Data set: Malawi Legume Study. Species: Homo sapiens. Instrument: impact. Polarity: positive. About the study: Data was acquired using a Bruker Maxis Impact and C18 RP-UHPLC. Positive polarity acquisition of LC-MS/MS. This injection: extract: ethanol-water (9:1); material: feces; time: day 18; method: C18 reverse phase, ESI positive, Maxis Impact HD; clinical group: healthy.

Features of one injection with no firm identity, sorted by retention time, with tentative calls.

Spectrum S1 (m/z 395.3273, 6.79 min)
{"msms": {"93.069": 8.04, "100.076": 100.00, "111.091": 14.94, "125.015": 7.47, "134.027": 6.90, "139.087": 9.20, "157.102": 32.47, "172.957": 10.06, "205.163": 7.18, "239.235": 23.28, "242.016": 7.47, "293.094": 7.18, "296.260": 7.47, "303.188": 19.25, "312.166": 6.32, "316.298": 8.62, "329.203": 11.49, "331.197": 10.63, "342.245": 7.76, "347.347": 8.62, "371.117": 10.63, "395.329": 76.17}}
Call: Best ion formula, uncertain: C23H43N2O3+.
Peak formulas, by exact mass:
93.069: C7H9+
100.076: C5H10NO+
111.091: C6H11N2+
139.087: C7H11N2O+
157.102: C12H13+
239.235: C16H31O+
296.260: C18H34NO2+
316.298: C22H38N+
395.329: C23H43N2O3+ precursor

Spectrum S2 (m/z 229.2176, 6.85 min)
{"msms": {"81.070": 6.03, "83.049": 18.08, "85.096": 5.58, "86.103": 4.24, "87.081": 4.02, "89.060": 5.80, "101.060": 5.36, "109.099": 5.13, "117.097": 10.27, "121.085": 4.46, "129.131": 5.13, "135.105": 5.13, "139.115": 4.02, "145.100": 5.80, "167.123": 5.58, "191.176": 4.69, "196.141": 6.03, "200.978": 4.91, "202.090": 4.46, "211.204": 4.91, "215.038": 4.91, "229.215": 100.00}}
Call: Ion formula C14H29O2+; adduct and structure open. This scan alone may not settle the call.

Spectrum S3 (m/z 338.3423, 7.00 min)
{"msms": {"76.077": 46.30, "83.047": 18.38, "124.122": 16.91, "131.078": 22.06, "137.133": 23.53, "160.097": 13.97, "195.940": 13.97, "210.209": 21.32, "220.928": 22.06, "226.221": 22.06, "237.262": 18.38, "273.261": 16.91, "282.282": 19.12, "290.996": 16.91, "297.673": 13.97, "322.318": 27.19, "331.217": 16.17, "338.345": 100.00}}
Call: Best ion formula, uncertain: C22H44NO+.

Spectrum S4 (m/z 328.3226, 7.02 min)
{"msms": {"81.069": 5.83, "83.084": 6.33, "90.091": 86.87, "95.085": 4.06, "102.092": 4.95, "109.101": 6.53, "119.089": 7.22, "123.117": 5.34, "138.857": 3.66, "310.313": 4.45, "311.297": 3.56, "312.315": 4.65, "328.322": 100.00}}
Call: Ion C20H42NO2+, likely [M+H]+ of C20H41NO2; structure open.
Peak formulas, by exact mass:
81.069: C6H9+
83.084: C6H11+
90.091: C4H12NO+
95.085: C7H11+
102.092: C5H12NO+
109.101: C8H13+
123.117: C9H15+
311.297: C20H39O2+
328.322: C20H42NO2+ precursor

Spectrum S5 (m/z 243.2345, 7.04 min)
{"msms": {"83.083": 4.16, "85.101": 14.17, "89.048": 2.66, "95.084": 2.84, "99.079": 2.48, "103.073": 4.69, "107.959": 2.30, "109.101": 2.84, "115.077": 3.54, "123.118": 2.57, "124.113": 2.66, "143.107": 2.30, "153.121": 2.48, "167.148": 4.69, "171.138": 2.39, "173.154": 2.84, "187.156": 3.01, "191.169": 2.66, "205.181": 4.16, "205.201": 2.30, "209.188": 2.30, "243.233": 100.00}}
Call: By mass alone: 115.077 C6H11O2+.

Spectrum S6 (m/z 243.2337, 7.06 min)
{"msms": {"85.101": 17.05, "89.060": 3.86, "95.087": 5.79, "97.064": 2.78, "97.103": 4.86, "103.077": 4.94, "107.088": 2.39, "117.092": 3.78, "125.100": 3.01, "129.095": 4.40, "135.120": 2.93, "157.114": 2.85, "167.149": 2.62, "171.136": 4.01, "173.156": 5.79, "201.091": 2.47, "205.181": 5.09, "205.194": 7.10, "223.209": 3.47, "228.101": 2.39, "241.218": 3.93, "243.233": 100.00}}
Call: Best ion formula, uncertain: C15H31O2+.

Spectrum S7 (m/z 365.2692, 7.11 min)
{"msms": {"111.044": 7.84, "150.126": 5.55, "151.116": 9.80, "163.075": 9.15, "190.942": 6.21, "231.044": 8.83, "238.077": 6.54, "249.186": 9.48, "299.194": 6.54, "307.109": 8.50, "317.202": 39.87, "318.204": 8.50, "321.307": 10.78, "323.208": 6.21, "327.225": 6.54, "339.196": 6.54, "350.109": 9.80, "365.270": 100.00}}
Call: Best ion formula, uncertain: C22H37O4+. This scan alone may not settle the call.

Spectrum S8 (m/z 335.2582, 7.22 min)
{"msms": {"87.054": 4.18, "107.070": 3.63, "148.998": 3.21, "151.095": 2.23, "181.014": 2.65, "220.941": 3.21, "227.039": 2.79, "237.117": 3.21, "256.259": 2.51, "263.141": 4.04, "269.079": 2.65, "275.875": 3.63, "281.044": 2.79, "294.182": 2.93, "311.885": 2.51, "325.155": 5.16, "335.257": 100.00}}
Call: Best ion formula, uncertain: C19H36NaO3+. This ion alone may not settle the call.

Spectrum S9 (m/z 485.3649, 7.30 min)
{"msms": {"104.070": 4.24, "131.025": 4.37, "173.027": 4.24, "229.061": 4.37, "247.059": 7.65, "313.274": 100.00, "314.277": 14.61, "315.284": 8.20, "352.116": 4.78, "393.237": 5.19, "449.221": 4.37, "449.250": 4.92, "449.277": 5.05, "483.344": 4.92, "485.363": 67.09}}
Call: Best ion formula, uncertain: C31H49O4+. This scan alone may not settle the call.
Peak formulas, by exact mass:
313.274: C19H37O3+
485.363: C31H49O4+ precursor

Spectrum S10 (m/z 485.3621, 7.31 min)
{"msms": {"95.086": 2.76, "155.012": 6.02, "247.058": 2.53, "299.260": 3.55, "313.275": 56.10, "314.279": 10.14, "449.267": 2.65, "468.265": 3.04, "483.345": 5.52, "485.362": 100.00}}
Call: Best ion formula, uncertain: C31H49O4+. This scan alone may not settle the call.
Peak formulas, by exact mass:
95.086: C7H11+
299.260: C18H35O3+
313.275: C19H37O3+
485.362: C31H49O4+ precursor

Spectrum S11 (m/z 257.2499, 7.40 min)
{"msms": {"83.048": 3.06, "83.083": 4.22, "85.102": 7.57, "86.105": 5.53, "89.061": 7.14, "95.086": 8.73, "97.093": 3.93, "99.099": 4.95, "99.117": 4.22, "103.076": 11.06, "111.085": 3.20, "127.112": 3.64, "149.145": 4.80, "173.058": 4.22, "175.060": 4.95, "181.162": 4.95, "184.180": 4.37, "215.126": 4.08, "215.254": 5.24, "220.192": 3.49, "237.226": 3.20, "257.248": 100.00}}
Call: Ion formula C16H33O2+; adduct and structure open. This scan alone may not settle the call.

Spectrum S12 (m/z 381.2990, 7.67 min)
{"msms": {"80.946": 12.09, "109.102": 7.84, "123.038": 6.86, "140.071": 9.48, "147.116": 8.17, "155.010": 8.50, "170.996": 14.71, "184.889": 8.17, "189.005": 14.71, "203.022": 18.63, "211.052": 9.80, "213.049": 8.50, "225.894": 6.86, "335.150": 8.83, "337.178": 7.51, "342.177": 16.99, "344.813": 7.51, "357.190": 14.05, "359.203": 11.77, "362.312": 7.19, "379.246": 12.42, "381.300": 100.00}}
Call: Best ion formula, uncertain: C23H41O4+. This scan alone may not settle the call. Much of the strong signal is not assigned to this ion.

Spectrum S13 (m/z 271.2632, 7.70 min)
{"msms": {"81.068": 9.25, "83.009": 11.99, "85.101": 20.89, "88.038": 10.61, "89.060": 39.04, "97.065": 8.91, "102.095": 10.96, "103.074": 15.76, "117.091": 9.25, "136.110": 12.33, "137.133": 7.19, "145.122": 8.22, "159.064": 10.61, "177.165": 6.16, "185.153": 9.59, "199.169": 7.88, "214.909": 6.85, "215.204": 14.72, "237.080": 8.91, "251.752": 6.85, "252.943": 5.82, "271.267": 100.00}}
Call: By mass alone: 89.060 C4H9O2+, 85.101 C6H13+.

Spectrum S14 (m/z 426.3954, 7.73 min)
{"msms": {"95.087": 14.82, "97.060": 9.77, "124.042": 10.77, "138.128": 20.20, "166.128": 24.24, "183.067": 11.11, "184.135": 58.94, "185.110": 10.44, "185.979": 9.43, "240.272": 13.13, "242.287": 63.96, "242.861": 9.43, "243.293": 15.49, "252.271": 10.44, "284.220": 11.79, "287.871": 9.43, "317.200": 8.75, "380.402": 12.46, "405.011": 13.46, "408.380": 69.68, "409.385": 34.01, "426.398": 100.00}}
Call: Ion formula C26H52NO3+; adduct and structure open. This scan alone may not settle the call.

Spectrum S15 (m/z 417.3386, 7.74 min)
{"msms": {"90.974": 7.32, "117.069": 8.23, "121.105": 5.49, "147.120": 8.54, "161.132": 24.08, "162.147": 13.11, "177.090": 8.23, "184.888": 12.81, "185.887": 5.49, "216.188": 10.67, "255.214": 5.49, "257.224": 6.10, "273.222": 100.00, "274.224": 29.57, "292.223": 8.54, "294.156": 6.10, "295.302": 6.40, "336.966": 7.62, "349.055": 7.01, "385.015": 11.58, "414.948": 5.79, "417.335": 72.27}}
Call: Ion C27H45O3+, likely [M+H]+ of C27H44O3; structure open.
Peak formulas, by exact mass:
117.069: C9H9+
161.132: C12H17+
177.090: C11H13O2+
273.222: C19H29O+
295.302: C20H39O+
417.335: C27H45O3+ precursor
Chance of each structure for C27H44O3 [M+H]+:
Tigogenin, CC1CCC2(OC1)OC1CC3C4CCC5CC(O)CCC5(C)C4CCC3(C)C1C2C, p=0.43
CC1CCC2(OC1)OC1CC3C4CCC5CCC(O)CC5(C)C4CCC3(C)C1C2C, p=0.06
CC1=C(CCC(C)CO)OC2CC3C4CCC5CC(O)CCC5(C)C4CCC3(C)C12, p=0.05
CC1CCC2(OC1)OC1CC3C4CCC5CCCCC5(CO)C4CCC3(C)C1C2C, p=0.03
something else, p=0.43

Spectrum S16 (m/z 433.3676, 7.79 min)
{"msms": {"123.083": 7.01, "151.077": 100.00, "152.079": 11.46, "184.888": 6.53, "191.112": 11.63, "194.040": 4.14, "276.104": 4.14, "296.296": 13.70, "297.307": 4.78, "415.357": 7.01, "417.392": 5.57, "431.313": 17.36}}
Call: Best ion formula, uncertain: C28H49O3+. Likely class: Prenol lipids.
Peak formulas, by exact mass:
151.077: C9H11O2+
415.357: C28H47O2+
Chance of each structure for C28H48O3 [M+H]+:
13'-Hydroxy-gamma-tocopherol, Cc1c(O)cc2c(c1C)OC(C)(CCCC(C)CCCC(C)CCCC(C)CO)CC2, p=0.14
something else, p=0.86

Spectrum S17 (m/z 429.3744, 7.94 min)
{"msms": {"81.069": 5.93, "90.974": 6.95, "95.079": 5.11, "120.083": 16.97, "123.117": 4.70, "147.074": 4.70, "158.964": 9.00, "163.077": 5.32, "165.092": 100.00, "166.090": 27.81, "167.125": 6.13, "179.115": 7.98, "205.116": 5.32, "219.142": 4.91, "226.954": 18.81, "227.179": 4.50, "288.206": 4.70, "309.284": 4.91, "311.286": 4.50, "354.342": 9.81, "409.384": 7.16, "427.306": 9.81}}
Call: Tentative formulas, best first: C29H49O2+, score 0.24.

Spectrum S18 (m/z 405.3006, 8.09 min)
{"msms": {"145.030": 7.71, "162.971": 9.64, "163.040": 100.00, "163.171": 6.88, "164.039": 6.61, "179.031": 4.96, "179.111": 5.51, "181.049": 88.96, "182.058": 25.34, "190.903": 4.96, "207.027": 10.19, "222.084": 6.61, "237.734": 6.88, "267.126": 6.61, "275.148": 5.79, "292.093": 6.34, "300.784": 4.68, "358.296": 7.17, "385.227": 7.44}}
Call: Best ion formula, uncertain: C25H41O4+. This scan alone may not settle the call.
Peak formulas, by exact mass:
145.030: C9H5O2+
163.040: C9H7O3+
181.049: C9H9O4+
Chance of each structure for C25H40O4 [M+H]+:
hexadecyl 3-(3,4-dihydroxyphenyl)prop-2-enoate, CCCCCCCCCCCCCCCCOC(=O)C=Cc1ccc(O)c(O)c1, p=0.10
bis(2-methylheptan-3-yl) 4-methylbenzene-1,2-dicarboxylate, CCCCC(OC(=O)c1ccc(C)cc1C(=O)OC(CCCC)C(C)C)C(C)C, p=0.03
something else, p=0.87

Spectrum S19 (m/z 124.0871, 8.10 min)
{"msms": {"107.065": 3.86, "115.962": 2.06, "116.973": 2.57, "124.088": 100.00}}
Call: Ion C6H10N3+, likely [M+H]+ of C6H9N3; structure open.

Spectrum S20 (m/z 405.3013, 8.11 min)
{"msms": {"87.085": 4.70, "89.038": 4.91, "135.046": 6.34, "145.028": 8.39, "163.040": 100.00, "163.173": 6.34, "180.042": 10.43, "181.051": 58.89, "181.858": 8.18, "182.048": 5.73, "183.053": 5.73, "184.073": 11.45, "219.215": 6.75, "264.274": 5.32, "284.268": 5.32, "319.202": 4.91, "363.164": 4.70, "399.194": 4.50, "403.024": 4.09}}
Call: Best ion formula, uncertain: C25H41O4+. This scan alone may not settle the call.
Peak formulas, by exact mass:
89.038: C7H5+
145.028: C9H5O2+
163.040: C9H7O3+
Chance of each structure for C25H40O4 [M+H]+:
hexadecyl 3-(3,4-dihydroxyphenyl)prop-2-enoate, CCCCCCCCCCCCCCCCOC(=O)C=Cc1ccc(O)c(O)c1, p=0.11
something else, p=0.89

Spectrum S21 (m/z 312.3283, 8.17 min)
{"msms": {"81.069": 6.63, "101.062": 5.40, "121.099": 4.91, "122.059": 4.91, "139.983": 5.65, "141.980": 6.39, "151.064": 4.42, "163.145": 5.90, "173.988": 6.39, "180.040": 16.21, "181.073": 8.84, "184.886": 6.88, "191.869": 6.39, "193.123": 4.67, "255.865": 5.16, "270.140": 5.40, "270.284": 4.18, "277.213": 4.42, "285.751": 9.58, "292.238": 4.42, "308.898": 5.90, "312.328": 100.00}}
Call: Best ion formula, uncertain: C20H42NO+. This scan alone may not settle the call.

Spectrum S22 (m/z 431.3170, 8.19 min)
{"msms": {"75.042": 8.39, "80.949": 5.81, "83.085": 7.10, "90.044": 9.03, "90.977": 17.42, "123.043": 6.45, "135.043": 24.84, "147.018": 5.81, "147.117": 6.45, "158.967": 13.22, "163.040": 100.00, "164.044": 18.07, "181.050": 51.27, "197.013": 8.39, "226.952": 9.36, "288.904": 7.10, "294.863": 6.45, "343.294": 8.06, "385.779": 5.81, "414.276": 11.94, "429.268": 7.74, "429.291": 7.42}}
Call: Best ion formula, uncertain: C27H43O4+.
Peak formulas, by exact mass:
83.085: C6H11+
135.043: C8H7O2+
147.117: C11H15+
163.040: C9H7O3+
181.050: C9H9O4+
